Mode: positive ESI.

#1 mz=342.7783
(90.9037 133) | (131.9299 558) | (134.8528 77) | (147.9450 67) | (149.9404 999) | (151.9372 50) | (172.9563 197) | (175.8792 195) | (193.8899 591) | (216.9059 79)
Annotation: Likely inorganic or metal-containing ion. Estimated probability 0.80. Retention time: 0.6 min.

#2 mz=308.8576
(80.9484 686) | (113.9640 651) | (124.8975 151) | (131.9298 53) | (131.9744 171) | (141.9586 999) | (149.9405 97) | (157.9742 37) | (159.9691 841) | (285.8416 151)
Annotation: Likely inorganic or metal-containing ion. Estimated probability 0.80. Retention time: 0.6 min.

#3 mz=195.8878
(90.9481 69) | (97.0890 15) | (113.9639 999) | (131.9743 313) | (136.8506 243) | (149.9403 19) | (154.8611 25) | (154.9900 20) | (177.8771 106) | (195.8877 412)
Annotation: Likely inorganic or metal-containing ion. Estimated probability 0.80. Retention time: 0.6 min.

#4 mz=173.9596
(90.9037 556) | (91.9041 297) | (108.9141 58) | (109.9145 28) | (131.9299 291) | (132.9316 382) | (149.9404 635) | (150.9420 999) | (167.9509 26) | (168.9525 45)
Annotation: Likely inorganic or metal-containing ion. Estimated probability 0.80. Retention time: 0.6 min.

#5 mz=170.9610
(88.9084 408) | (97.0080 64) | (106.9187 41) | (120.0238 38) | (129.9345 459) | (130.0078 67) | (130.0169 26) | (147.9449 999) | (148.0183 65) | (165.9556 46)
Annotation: Likely inorganic or metal-containing ion. Estimated probability 0.80. Retention time: 0.6 min.

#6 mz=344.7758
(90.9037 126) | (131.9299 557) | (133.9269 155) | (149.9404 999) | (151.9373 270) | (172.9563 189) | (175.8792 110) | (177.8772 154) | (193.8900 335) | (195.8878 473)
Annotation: Likely inorganic or metal-containing ion. Estimated probability 0.80. Retention time: 0.6 min.

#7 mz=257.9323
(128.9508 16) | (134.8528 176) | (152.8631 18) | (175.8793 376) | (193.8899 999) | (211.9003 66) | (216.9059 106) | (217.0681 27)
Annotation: Likely inorganic or metal-containing ion. Estimated probability 0.80. Retention time: 0.7 min.

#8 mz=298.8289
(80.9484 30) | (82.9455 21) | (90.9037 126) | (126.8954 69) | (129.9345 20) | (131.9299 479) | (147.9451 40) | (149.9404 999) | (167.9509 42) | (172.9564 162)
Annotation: Likely inorganic or metal-containing ion. Estimated probability 0.80. Retention time: 0.6 min.

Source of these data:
Source given for the study: environmental samples
Mass spectrometer: Q Exactive
Preparation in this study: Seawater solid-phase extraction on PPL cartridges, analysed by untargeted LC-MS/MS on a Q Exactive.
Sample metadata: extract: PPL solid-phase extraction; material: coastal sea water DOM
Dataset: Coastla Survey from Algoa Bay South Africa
